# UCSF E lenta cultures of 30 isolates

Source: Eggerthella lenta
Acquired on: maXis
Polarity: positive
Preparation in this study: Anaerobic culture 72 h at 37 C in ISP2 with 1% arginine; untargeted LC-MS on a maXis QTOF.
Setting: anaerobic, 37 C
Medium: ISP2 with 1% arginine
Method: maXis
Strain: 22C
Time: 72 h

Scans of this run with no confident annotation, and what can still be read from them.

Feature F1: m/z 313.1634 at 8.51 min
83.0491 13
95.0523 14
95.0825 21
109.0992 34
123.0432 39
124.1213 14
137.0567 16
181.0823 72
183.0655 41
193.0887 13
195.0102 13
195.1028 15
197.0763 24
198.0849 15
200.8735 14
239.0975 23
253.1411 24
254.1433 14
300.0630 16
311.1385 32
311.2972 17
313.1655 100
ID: Precursor loses C2H4O2 to 253.1411.

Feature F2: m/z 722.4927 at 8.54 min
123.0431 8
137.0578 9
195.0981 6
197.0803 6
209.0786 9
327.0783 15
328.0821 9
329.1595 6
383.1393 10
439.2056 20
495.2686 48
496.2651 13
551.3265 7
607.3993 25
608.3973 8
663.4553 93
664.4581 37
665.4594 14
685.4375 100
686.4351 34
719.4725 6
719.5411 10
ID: Best ion formula, uncertain: C44H69NO5P+.

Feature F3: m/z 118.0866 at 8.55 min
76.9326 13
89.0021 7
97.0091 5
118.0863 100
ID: The ion is C5H12NO2+.

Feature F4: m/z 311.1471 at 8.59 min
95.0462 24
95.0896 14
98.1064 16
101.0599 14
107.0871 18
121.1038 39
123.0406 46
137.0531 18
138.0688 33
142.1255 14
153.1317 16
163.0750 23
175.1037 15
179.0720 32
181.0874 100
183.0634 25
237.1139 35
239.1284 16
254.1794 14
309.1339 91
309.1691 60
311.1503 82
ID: Unknown.

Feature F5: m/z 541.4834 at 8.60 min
81.0708 7 C6H9+
83.0867 8 C6H11+
95.0886 7
113.0628 4
121.1024 5 C9H13+
123.0422 7
123.1150 4
137.1333 5 C10H17+
163.1491 3
237.1088 5
243.2324 7 C15H31O2+
251.1227 3
282.2839 8
283.2802 6
299.2596 100 C18H35O3+
300.2622 16
300.3109 6
307.1882 4
523.4789 40
524.4763 16
525.4766 4
539.3058 8
ID: C33H65O5+; most likely C33H64O5 as [M+H]+. No structure assigned. Likely class: Glycerolipids. Confidence 0.70.

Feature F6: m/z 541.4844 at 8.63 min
83.0851 9 C6H11+
95.0889 5
109.1016 13 C8H13+
111.1168 4 C8H15+
123.0417 5
123.1231 8
133.0991 6
166.1000 4
197.0779 5
209.0760 6
211.0998 6
251.1272 6
255.1285 5
282.2835 9
286.2429 5
299.2595 100 C18H35O3+
300.2603 19
311.1483 5
327.1441 6
523.4755 40 C33H63O4+ (loss of H2O)
524.4754 21
539.2802 10
ID: C33H65O5+; most likely C33H64O5 as [M+H]+. No structure assigned. Likely class: Glycerolipids. Confidence 0.74.

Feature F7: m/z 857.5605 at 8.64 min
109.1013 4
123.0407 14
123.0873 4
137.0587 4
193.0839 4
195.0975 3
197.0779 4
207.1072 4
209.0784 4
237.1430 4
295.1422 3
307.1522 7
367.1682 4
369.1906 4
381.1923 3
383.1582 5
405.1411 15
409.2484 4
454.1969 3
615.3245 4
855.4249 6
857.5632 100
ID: Fragments with one fitting formula: 109.1013 C8H13+.

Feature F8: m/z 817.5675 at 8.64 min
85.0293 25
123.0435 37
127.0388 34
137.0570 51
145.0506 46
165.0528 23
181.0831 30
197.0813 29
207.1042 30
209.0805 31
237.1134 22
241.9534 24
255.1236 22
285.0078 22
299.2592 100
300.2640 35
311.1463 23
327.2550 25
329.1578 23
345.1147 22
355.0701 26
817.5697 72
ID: Fragments with one fitting formula: 85.0293 C4H5O2+.

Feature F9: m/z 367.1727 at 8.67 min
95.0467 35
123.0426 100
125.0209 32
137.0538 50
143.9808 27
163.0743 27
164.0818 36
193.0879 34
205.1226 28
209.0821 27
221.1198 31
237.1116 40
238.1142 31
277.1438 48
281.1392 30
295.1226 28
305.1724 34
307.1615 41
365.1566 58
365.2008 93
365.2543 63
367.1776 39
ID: Best ion formula, uncertain: C17H28NaO7+. This spectrum alone may not be enough to confirm it.

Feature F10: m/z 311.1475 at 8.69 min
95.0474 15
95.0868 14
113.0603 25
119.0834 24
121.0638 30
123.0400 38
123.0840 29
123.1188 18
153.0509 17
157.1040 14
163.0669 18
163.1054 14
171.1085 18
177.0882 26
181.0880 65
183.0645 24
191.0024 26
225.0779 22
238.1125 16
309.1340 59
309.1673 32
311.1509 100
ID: Fragments with one fitting formula: 113.0603 C6H9O2+.

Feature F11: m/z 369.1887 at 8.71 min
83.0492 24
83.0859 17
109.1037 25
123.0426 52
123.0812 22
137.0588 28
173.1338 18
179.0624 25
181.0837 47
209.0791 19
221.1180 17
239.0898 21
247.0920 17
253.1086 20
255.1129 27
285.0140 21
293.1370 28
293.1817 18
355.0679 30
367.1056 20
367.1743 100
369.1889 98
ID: Fragments with one fitting formula: 173.1338 C13H17+, 123.0812 C8H11O+, 83.0859 C6H11+.

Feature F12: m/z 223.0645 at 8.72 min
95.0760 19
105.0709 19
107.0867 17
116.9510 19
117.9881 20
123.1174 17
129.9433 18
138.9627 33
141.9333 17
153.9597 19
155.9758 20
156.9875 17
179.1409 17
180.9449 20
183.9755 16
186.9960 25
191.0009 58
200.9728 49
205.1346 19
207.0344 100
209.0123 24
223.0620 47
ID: Fragments with one fitting formula: 107.0867 C8H11+, 105.0709 C8H9+.

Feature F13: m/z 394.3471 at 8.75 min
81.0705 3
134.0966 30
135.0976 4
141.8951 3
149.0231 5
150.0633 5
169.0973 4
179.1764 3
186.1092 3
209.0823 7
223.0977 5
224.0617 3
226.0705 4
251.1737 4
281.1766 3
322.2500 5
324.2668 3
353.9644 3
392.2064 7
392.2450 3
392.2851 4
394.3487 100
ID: [M+H]+ of C28H43N, probably DODPA, CC(C)(C)CC(C)(C)c1ccc(Nc2ccc(C(C)(C)CC(C)(C)C)cc2)cc1.

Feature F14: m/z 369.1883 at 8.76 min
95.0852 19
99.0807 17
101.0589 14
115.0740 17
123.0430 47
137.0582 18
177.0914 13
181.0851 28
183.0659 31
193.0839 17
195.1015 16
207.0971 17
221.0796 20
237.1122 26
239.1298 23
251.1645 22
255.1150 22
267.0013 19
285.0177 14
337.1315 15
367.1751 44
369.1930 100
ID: Fragments with one fitting formula: 95.0852 C7H11+.

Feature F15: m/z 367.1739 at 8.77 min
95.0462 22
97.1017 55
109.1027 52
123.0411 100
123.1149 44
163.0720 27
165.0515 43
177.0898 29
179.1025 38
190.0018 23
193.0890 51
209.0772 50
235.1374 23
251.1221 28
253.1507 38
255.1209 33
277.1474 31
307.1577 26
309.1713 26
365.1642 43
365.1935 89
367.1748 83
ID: Best ion formula, uncertain: C17H28NaO7+. This spectrum alone may not be enough to confirm it.

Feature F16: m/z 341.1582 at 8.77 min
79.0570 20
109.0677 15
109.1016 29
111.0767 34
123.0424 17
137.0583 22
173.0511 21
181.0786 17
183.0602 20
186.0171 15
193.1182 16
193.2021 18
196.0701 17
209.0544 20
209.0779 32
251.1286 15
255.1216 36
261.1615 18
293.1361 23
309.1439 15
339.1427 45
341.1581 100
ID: Best ion formula, uncertain: C15H26NaO7+. This spectrum alone may not be enough to confirm it.

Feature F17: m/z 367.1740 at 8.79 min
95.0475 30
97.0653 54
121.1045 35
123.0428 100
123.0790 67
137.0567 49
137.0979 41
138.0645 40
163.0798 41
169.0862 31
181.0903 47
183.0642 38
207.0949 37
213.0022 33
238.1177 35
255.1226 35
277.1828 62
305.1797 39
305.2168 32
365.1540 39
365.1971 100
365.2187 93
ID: Fragments with one fitting formula: 97.0653 C6H9O+.

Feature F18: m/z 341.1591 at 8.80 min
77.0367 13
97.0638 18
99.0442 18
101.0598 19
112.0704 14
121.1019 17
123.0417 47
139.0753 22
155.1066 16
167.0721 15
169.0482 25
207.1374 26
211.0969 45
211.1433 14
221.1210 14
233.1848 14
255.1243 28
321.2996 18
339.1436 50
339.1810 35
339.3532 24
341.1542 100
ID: Fragments with one fitting formula: 121.1019 C9H13+.

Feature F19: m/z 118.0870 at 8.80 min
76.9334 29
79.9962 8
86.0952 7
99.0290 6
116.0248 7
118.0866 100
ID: Best ion formula, uncertain: C5H12NO2+.

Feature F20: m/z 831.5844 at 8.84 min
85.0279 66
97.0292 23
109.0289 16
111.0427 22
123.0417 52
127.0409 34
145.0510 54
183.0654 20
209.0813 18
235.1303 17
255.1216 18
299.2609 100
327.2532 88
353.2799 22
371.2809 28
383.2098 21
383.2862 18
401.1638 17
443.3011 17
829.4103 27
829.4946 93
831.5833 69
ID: Fragments with one fitting formula: 109.0289 C6H5O2+, 97.0292 C5H5O2+, 85.0279 C4H5O2+.

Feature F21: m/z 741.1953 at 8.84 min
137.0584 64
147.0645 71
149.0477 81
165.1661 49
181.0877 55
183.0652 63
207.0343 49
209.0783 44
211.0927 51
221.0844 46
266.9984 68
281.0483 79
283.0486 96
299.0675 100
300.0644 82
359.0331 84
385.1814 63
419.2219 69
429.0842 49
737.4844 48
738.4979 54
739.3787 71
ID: Reads as siloxane background ion. A better scan would help confirm this. Confidence 0.93.

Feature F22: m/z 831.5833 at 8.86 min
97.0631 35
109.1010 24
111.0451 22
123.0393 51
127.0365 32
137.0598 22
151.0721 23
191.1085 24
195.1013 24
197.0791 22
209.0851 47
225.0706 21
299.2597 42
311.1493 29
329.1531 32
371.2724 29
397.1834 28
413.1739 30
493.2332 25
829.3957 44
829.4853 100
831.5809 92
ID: Fragments with one fitting formula: 111.0451 C6H7O2+, 109.1010 C8H13+.
